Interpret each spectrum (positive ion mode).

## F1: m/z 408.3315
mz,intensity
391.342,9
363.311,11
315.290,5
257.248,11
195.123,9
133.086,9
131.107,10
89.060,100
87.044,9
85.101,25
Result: [M+NH4]+ of C21H42O6; a weak lead is 2-[2-[2-(2-dodecoxyethoxy)ethoxy]ethoxy]ethyl formate, CCCCCCCCCCCCOCCOCCOCCOCCOC=O or something close to it. Class: Carboxylic acids and derivatives. Retention 7.2 min.
Chance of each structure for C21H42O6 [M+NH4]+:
  2-[2-[2-(2-dodecoxyethoxy)ethoxy]ethoxy]ethyl formate, CCCCCCCCCCCCOCCOCCOCCOCCOC=O (0.54)
  none of these (0.46)
Fragment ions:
  m/z 363.311 C20H43O5+ loss of CH3NO
  m/z 315.290 C19H39O3+ loss of C2H7NO3
  m/z 257.248 C16H33O2+
  m/z 195.123 C8H19O5+
  m/z 131.107 C7H15O2+
  m/z 87.044 C4H7O2+
  m/z 85.101 C6H13+

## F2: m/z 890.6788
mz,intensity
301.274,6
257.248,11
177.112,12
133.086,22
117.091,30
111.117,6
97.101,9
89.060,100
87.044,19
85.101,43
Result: [M+NH4]+ of C45H92O15; a weak lead is CCCCCCCCCCCCCCCCCOCCOCCOCCOCCOCCOCCOCCOCCOCCOCCOCCOCCOCCOCCO or something close to it. Class: Organooxygen compounds. Retention 7.5 min.
Fragment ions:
  m/z 301.274 C18H37O3+
  m/z 257.248 C16H33O2+
  m/z 177.112 C8H17O4+
  m/z 133.086 C6H13O3+
  m/z 117.091 C6H13O2+
  m/z 111.117 C8H15+
  m/z 97.101 C7H13+
  m/z 89.060 C4H9O2+
  m/z 87.044 C4H7O2+
  m/z 85.101 C6H13+

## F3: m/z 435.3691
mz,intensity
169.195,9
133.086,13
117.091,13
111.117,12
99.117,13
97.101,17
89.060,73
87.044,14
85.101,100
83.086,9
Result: [M+H]+ of C24H50O6; a weak lead is CCCCCCCCCCCCCCOCCOCCOCCOCCOCCO or something close to it. Class: Organooxygen compounds. Retention 7.2 min.
Fragment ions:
  m/z 169.195 C12H25+
  m/z 117.091 C6H13O2+
  m/z 111.117 C8H15+
  m/z 99.117 C7H15+
  m/z 97.101 C7H13+
  m/z 87.044 C4H7O2+
  m/z 85.101 C6H13+
  m/z 83.086 C6H11+

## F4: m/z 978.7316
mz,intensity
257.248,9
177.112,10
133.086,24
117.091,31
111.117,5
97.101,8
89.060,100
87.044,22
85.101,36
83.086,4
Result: C49H104NO17+; most likely C49H100O17 as [M+NH4]+. No structure assigned. Retention 7.4 min.
Fragment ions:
  m/z 257.248 C16H33O2+
  m/z 177.112 C8H17O4+
  m/z 133.086 C6H13O3+
  m/z 117.091 C6H13O2+
  m/z 111.117 C8H15+
  m/z 97.101 C7H13+
  m/z 89.060 C4H9O2+
  m/z 87.044 C4H7O2+
  m/z 85.101 C6H13+
  m/z 83.086 C6H11+

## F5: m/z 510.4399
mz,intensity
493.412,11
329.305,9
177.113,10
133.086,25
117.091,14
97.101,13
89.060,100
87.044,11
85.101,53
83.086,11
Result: [M+NH4]+ of C27H56O7; a weak lead is CCCCCCCCCCCCCCCOCCOCCOCCOCCOCCOCCO or something close to it. Class: Organooxygen compounds. Retention 7.5 min.
Fragment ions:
  m/z 493.412 C27H57O7+ loss of NH3
  m/z 117.091 C6H13O2+
  m/z 97.101 C7H13+
  m/z 87.044 C4H7O2+
  m/z 85.101 C6H13+
  m/z 83.086 C6H11+

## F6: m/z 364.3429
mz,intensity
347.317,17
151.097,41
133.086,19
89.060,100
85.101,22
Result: [M+NH4]+ of C20H42O4; a weak lead is 2-[2-(2-tetradecoxyethoxy)ethoxy]ethanol, CCCCCCCCCCCCCCOCCOCCOCCO or something close to it. Class: Organooxygen compounds. Retention 7.3 min.
Chance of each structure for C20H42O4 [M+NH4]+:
  2-[2-(2-tetradecoxyethoxy)ethoxy]ethanol, CCCCCCCCCCCCCCOCCOCCOCCO (0.61)
  none of these (0.39)
Fragment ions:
  m/z 347.317 C20H43O4+ loss of NH3
  m/z 151.097 C6H15O4+
  m/z 85.101 C6H13+

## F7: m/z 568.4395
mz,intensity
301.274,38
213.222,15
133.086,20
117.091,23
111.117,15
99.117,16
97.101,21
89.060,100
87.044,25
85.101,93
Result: By mass alone: 133.086 C6H13O3+, 117.091 C6H13O2+, 111.117 C8H15+, 99.117 C7H15+, 97.101 C7H13+, 89.060 C4H9O2+, 87.044 C4H7O2+, 85.101 C6H13+. Often a marker: 133.086 (polyethylene glycol unit), 89.060 (polyethylene glycol unit); isomers are possible. Retention 7.6 min.

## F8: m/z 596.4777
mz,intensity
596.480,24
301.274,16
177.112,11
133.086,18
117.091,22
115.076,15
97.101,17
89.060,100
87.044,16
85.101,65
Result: By mass alone: 133.086 C6H13O3+, 117.091 C6H13O2+, 115.076 C6H11O2+, 97.101 C7H13+, 89.060 C4H9O2+, 87.044 C4H7O2+, 85.101 C6H13+. Often a marker: 133.086 (polyethylene glycol unit), 89.060 (polyethylene glycol unit); isomers are possible. Retention 7.4 min.

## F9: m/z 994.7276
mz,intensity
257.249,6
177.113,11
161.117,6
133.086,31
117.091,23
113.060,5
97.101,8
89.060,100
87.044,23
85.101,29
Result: C49H104NO18+; most likely C49H100O18 as [M+NH4]+. No structure assigned. Retention 7.0 min.
Chance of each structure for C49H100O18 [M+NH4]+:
  CCCCCCCCCCCCCCCOCCOCCOCCOCCOCCOCCOCCOCCOCCOCCOCCOCCOCCOCCOCCOCCOCCO (0.44)
  none of these (0.56)
Fragment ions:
  m/z 257.249 C16H33O2+
  m/z 177.113 C8H17O4+
  m/z 161.117 C8H17O3+
  m/z 133.086 C6H13O3+
  m/z 117.091 C6H13O2+
  m/z 113.060 C6H9O2+
  m/z 97.101 C7H13+
  m/z 89.060 C4H9O2+
  m/z 87.044 C4H7O2+
  m/z 85.101 C6H13+

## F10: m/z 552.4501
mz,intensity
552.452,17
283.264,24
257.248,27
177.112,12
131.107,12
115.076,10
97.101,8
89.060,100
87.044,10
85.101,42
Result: [M+NH4]+ of C29H58O8; a weak lead is C=CCOCCOCCOCCOCCOCCOCCOCCOCCCCCCCCCCCC or something close to it. Retention 7.5 min.
Chance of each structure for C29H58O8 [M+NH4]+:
  C=CCOCCOCCOCCOCCOCCOCCOCCOCCCCCCCCCCCC (0.44)
  none of these (0.56)
Fragment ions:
  m/z 552.452 precursor
  m/z 283.264 C18H35O2+
  m/z 257.248 C16H33O2+
  m/z 131.107 C7H15O2+
  m/z 115.076 C6H11O2+
  m/z 97.101 C7H13+
  m/z 87.044 C4H7O2+
  m/z 85.101 C6H13+

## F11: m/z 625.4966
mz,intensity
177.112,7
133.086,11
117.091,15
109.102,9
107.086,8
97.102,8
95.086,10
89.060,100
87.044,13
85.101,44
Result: By mass alone: 133.086 C6H13O3+, 117.091 C6H13O2+, 109.102 C8H13+, 107.086 C8H11+, 97.102 C7H13+, 95.086 C7H11+, 89.060 C4H9O2+, 87.044 C4H7O2+, 85.101 C6H13+. Often a marker: 89.060 (polyethylene glycol unit); isomers are possible. Retention 7.3 min.

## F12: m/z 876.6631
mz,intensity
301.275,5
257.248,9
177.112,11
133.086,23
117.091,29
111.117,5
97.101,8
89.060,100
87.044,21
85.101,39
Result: [M+NH4]+ of C44H90O15; a weak lead is CCCCCCCCCCCCCCCCOCCOCCOCCOCCOCCOCCOCCOCCOCCOCCOCCOCCOCCOCCO or something close to it. Class: Organooxygen compounds. Retention 7.3 min.
Chance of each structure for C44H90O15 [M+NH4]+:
  CCCCCCCCCCCCCCCCOCCOCCOCCOCCOCCOCCOCCOCCOCCOCCOCCOCCOCCOCCO (0.43)
  none of these (0.57)
Fragment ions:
  m/z 301.275 C18H37O3+
  m/z 257.248 C16H33O2+
  m/z 177.112 C8H17O4+
  m/z 133.086 C6H13O3+
  m/z 117.091 C6H13O2+
  m/z 111.117 C8H15+
  m/z 97.101 C7H13+
  m/z 89.060 C4H9O2+
  m/z 87.044 C4H7O2+
  m/z 85.101 C6H13+

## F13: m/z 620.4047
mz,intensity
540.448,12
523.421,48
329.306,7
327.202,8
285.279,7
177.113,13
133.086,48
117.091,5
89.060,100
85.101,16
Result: Likely CCCCCCCCCCCCCCOCCOCCOCCOCCOCCOCCOCCOS(=O)(=O)O or a close isomer (C28H58O11S, [M+NH4]+). Class: Organic sulfuric acids and derivatives. Retention 7.0 min.
Chance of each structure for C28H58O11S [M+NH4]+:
  CCCCCCCCCCCCCCOCCOCCOCCOCCOCCOCCOCCOS(=O)(=O)O (0.72)
  none of these (0.28)
Fragment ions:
  m/z 523.421 C28H59O8+ loss of H3NO3S
  m/z 329.306 C20H41O3+
  m/z 327.202 C14H31O8+
  m/z 285.279 C18H37O2+
  m/z 177.113 C8H17O4+
  m/z 133.086 C6H13O3+
  m/z 117.091 C6H13O2+
  m/z 89.060 C4H9O2+
  m/z 85.101 C6H13+

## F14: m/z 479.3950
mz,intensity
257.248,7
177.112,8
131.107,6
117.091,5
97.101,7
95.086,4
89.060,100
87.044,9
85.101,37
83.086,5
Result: [M+H]+ of C26H54O7; a weak lead is 3,6,9,12,15,18-Hexaoxadotriacontan-1-ol, CCCCCCCCCCCCCCOCCOCCOCCOCCOCCOCCO or something close to it. Class: Organooxygen compounds. Retention 7.2 min.
Chance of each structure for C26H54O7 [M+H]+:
  3,6,9,12,15,18-Hexaoxadotriacontan-1-ol, CCCCCCCCCCCCCCOCCOCCOCCOCCOCCOCCO (0.53)
  none of these (0.47)
Fragment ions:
  m/z 257.248 C16H33O2+
  m/z 131.107 C7H15O2+
  m/z 117.091 C6H13O2+
  m/z 97.101 C7H13+
  m/z 95.086 C7H11+
  m/z 87.044 C4H7O2+
  m/z 85.101 C6H13+
  m/z 83.086 C6H11+

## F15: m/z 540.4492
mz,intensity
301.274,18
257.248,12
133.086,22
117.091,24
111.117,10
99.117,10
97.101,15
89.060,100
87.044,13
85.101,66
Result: [M+NH4]+ of C28H58O8; a weak lead is CCCCCCCCCCCCCCOCCOCCOCCOCCOCCOCCOCCO or something close to it. Class: Organooxygen compounds. Retention 7.1 min.
Chance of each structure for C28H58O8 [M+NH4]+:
  CCCCCCCCCCCCCCOCCOCCOCCOCCOCCOCCOCCO (0.16)
  CCCCCCCCCCCCOCC(C)OCC(C)OCCOCCOCCOCCOCCO (0.06)
  none of these (0.78)
Fragment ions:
  m/z 257.248 C16H33O2+
  m/z 117.091 C6H13O2+
  m/z 111.117 C8H15+
  m/z 99.117 C7H15+
  m/z 97.101 C7H13+
  m/z 87.044 C4H7O2+
  m/z 85.101 C6H13+

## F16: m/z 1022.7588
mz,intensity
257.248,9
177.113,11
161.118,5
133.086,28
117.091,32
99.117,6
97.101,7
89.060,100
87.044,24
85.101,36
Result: C51H108NO18+; most likely C51H104O18 as [M+NH4]+. No structure assigned. Retention 7.4 min.
Fragment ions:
  m/z 257.248 C16H33O2+
  m/z 177.113 C8H17O4+
  m/z 161.118 C8H17O3+
  m/z 133.086 C6H13O3+
  m/z 117.091 C6H13O2+
  m/z 99.117 C7H15+
  m/z 97.101 C7H13+
  m/z 89.060 C4H9O2+
  m/z 87.044 C4H7O2+
  m/z 85.101 C6H13+

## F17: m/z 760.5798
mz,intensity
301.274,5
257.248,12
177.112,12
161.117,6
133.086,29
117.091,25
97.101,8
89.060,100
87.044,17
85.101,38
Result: [M+NH4]+ of C38H78O13; a weak lead is CCCCCCCCCCCCCCOCCOCCOCCOCCOCCOCCOCCOCCOCCOCCOCCOCCO or something close to it. Class: Organooxygen compounds. Retention 6.9 min.
Fragment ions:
  m/z 301.274 C18H37O3+
  m/z 257.248 C16H33O2+
  m/z 177.112 C8H17O4+
  m/z 161.117 C8H17O3+
  m/z 133.086 C6H13O3+
  m/z 117.091 C6H13O2+
  m/z 97.101 C7H13+
  m/z 89.060 C4H9O2+
  m/z 87.044 C4H7O2+
  m/z 85.101 C6H13+

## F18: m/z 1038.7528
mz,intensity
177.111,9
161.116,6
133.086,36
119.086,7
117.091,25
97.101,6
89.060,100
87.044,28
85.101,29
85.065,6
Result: Best ion formula, uncertain: C51H108NO19+. Retention 6.9 min.
Chance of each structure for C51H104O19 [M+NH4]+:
  CCCCCCCCCCCCCCCOCCOCCOCCOCCOCCOCCOCCOCCOCCOCCOCCOCCOCCOCCOCCOCCOCCOCCO (0.19)
  CCCCCCCCCCCCCOCC(C)OCC(C)OCCOCCOCCOCCOCCOCCOCCOCCOCCOCCOCCOCCOCCOCCOCCOCCO (in silico) (0.03)
  CCCCCCCCCCCCCOCCOCCOCCOCCOCCOCCOCCOCCOCCOCCOCCOCCOCCOCCOCCOCCOCCOCCOCC (in silico) (0.03)
  none of these (0.75)
Fragment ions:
  m/z 133.086 C6H13O3+
  m/z 119.086 C9H11+
  m/z 117.091 C6H13O2+
  m/z 97.101 C7H13+
  m/z 89.060 C4H9O2+
  m/z 87.044 C4H7O2+
  m/z 85.101 C6H13+
  m/z 85.065 C5H9O+

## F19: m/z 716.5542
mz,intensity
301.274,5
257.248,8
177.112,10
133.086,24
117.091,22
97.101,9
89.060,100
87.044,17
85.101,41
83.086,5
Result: C36H78NO12+; most likely C36H74O12 as [M+NH4]+. No structure assigned. Retention 6.9 min.
Chance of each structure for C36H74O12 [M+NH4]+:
  CCCCCCCCCCOCC(C)OCC(C)OCC(C)OCC(C)OCCOCCOCCOCCOCCOCCOCCO (in silico) (0.18)
  none of these (0.82)
Fragment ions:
  m/z 301.274 C18H37O3+
  m/z 257.248 C16H33O2+
  m/z 177.112 C8H17O4+
  m/z 133.086 C6H13O3+
  m/z 117.091 C6H13O2+
  m/z 97.101 C7H13+
  m/z 89.060 C4H9O2+
  m/z 87.044 C4H7O2+
  m/z 85.101 C6H13+
  m/z 83.086 C6H11+

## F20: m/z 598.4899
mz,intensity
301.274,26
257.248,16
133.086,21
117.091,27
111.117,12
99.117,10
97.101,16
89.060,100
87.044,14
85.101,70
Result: C31H68NO9+; most likely C31H64O9 as [M+NH4]+. No structure assigned. Class: Organooxygen compounds. Retention 7.3 min.
Chance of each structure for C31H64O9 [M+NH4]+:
  CCCCCCCCCCCCOCCOCCOCCOCCOCCOCCOCCOCCOC(C)C (0.09)
  CCCCCCCCCCCCOCC(C)OCC(C)OCC(C)OCCOCCOCCOCCOCCO (0.04)
  none of these (0.87)
Fragment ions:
  m/z 301.274 C18H37O3+
  m/z 257.248 C16H33O2+
  m/z 117.091 C6H13O2+
  m/z 111.117 C8H15+
  m/z 99.117 C7H15+
  m/z 97.101 C7H13+
  m/z 87.044 C4H7O2+
  m/z 85.101 C6H13+

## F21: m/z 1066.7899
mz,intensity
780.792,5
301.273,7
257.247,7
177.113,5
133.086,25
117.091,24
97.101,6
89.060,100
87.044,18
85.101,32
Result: Best ion formula, uncertain: C53H112NO19+. Retention 7.4 min.
Fragment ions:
  m/z 301.273 C18H37O3+
  m/z 257.247 C16H33O2+
  m/z 177.113 C8H17O4+
  m/z 133.086 C6H13O3+
  m/z 117.091 C6H13O2+
  m/z 97.101 C7H13+
  m/z 89.060 C4H9O2+
  m/z 87.044 C4H7O2+
  m/z 85.101 C6H13+

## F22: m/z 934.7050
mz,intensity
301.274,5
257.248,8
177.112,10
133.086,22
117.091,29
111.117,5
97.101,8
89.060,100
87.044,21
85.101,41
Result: C47H100NO16+; most likely C47H96O16 as [M+NH4]+. No structure assigned. Retention 7.5 min.
Fragment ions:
  m/z 301.274 C18H37O3+
  m/z 257.248 C16H33O2+
  m/z 177.112 C8H17O4+
  m/z 133.086 C6H13O3+
  m/z 117.091 C6H13O2+
  m/z 111.117 C8H15+
  m/z 97.101 C7H13+
  m/z 89.060 C4H9O2+
  m/z 87.044 C4H7O2+
  m/z 85.101 C6H13+

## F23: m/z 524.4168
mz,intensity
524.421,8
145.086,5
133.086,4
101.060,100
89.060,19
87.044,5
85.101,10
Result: Best ion formula, uncertain: C27H58NO8+. Retention 7.0 min.
Fragment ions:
  m/z 524.421 precursor
  m/z 145.086 C7H13O3+
  m/z 101.060 C5H9O2+
  m/z 87.044 C4H7O2+
  m/z 85.101 C6H13+

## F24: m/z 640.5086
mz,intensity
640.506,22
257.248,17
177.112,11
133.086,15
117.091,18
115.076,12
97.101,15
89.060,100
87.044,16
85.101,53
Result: By mass alone: 133.086 C6H13O3+, 117.091 C6H13O2+, 115.076 C6H11O2+, 97.101 C7H13+, 89.060 C4H9O2+, 87.044 C4H7O2+, 85.101 C6H13+. Often a marker: 133.086 (polyethylene glycol unit), 89.060 (polyethylene glycol unit); isomers are possible. Retention 7.4 min.

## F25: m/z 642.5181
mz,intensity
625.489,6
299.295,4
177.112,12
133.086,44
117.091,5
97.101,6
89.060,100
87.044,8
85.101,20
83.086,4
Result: [M+NH4]+ of C33H68O10; a weak lead is CCCCCCCCCCCCCCCOCCOCCOCCOCCOCCOCCOCCOCCOCCO or something close to it. Class: Organooxygen compounds. Retention 7.5 min.
Chance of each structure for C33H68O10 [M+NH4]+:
  CCCCCCCCCCCCCCCOCCOCCOCCOCCOCCOCCOCCOCCOCCO (0.51)
  none of these (0.49)
Fragment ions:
  m/z 625.489 C33H69O10+ loss of NH3
  m/z 299.295 C19H39O2+
  m/z 177.112 C8H17O4+
  m/z 133.086 C6H13O3+
  m/z 117.091 C6H13O2+
  m/z 97.101 C7H13+
  m/z 89.060 C4H9O2+
  m/z 87.044 C4H7O2+
  m/z 85.101 C6H13+
  m/z 83.086 C6H11+

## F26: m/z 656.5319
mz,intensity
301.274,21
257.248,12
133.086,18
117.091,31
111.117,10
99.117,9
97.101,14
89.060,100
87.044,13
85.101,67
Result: [M+NH4]+ of C34H70O10; a weak lead is CCCCCCCCCCCCCCCCOCCOCCOCCOCCOCCOCCOCCOCCOCCO or something close to it. Class: Organooxygen compounds. Retention 7.5 min.
Fragment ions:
  m/z 301.274 C18H37O3+
  m/z 257.248 C16H33O2+
  m/z 117.091 C6H13O2+
  m/z 111.117 C8H15+
  m/z 99.117 C7H15+
  m/z 97.101 C7H13+
  m/z 87.044 C4H7O2+
  m/z 85.101 C6H13+

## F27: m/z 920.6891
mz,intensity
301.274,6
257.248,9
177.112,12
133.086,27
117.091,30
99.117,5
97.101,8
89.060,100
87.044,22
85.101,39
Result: [M+NH4]+ of C46H94O16; a weak lead is CCCCCCCCCCCCCCCCOCCOCCOCCOCCOCCOCCOCCOCCOCCOCCOCCOCCOCCOCCOCCO or something close to it. Class: Organooxygen compounds. Retention 7.2 min.
Chance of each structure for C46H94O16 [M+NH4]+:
  CCCCCCCCCCCCCCCCOCCOCCOCCOCCOCCOCCOCCOCCOCCOCCOCCOCCOCCOCCOCCO (0.37)
  none of these (0.63)
Fragment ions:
  m/z 301.274 C18H37O3+
  m/z 257.248 C16H33O2+
  m/z 177.112 C8H17O4+
  m/z 133.086 C6H13O3+
  m/z 117.091 C6H13O2+
  m/z 99.117 C7H15+
  m/z 97.101 C7H13+
  m/z 89.060 C4H9O2+
  m/z 87.044 C4H7O2+
  m/z 85.101 C6H13+

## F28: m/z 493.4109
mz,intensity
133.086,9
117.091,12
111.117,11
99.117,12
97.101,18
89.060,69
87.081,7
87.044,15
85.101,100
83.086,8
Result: [M+H]+ of C27H56O7; a weak lead is CCCCCCCCCCCCCCCOCCOCCOCCOCCOCCOCCO or something close to it. Class: Organooxygen compounds. Retention 7.5 min.
Fragment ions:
  m/z 117.091 C6H13O2+
  m/z 111.117 C8H15+
  m/z 99.117 C7H15+
  m/z 97.101 C7H13+
  m/z 87.081 C5H11O+
  m/z 87.044 C4H7O2+
  m/z 85.101 C6H13+
  m/z 83.086 C6H11+

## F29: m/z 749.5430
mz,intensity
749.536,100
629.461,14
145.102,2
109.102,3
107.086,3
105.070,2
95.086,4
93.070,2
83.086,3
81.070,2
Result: By mass alone: 145.102 C11H13+, 109.102 C8H13+, 107.086 C8H11+, 105.070 C8H9+, 95.086 C7H11+, 93.070 C7H9+, 83.086 C6H11+, 81.070 C6H9+. Retention 7.5 min.

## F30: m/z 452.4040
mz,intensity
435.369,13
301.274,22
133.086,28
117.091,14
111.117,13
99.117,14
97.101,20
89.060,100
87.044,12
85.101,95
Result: By mass alone: 133.086 C6H13O3+, 117.091 C6H13O2+, 111.117 C8H15+, 99.117 C7H15+, 97.101 C7H13+, 89.060 C4H9O2+, 87.044 C4H7O2+, 85.101 C6H13+. Often a marker: 133.086 (polyethylene glycol unit), 89.060 (polyethylene glycol unit); isomers are possible. Retention 7.2 min.

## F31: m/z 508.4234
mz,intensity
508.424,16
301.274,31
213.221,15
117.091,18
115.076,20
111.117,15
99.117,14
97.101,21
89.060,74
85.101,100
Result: By mass alone: 117.091 C6H13O2+, 115.076 C6H11O2+, 111.117 C8H15+, 99.117 C7H15+, 97.101 C7H13+, 89.060 C4H9O2+, 85.101 C6H13+. Often a marker: 89.060 (polyethylene glycol unit); isomers are possible. Formula candidates: C27H58NO7+ (100% of fragment height). Retention 7.6 min.

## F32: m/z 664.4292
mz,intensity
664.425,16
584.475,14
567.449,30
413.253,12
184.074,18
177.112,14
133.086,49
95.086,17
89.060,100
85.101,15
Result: [M+NH4]+ of C30H62O12S; a weak lead is CCCCCCCCCCCCCCOCCOCCOCCOCCOCCOCCOCCOCCOS(=O)(=O)O or something close to it. A better scan would help confirm this. Retention 7.0 min.
Chance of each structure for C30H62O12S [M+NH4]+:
  CCCCCCCCCCCCCCOCCOCCOCCOCCOCCOCCOCCOCCOS(=O)(=O)O (0.57)
  none of these (0.43)
Fragment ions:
  m/z 664.425 precursor
  m/z 567.449 C30H63O9+ loss of H3NO3S
  m/z 184.074 C9H12O4+•
  m/z 177.112 C8H17O4+
  m/z 133.086 C6H13O3+
  m/z 95.086 C7H11+
  m/z 89.060 C4H9O2+
  m/z 85.101 C6H13+

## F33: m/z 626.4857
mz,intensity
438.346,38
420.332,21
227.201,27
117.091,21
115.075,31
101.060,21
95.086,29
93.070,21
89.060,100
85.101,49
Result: By mass alone: 117.091 C6H13O2+, 115.075 C6H11O2+, 101.060 C5H9O2+, 95.086 C7H11+, 93.070 C7H9+, 89.060 C4H9O2+, 85.101 C6H13+. Often a marker: 89.060 (polyethylene glycol unit); isomers are possible. Retention 7.1 min.

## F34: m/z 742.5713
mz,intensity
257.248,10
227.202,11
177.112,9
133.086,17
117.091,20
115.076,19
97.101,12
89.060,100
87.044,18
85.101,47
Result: Best ion formula, uncertain: C38H80NO12+. Retention 7.5 min.
Fragment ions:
  m/z 257.248 C16H33O2+
  m/z 227.202 C14H27O2+
  m/z 177.112 C8H17O4+
  m/z 133.086 C6H13O3+
  m/z 117.091 C6H13O2+
  m/z 115.076 C6H11O2+
  m/z 97.101 C7H13+
  m/z 89.060 C4H9O2+
  m/z 87.044 C4H7O2+
  m/z 85.101 C6H13+

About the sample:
Study organism: Homo sapiens
MS platform: Q Exactive
Setting: house
Extract: ethanol
Material: surface swab
Study: Homechem LCMS data
Tags: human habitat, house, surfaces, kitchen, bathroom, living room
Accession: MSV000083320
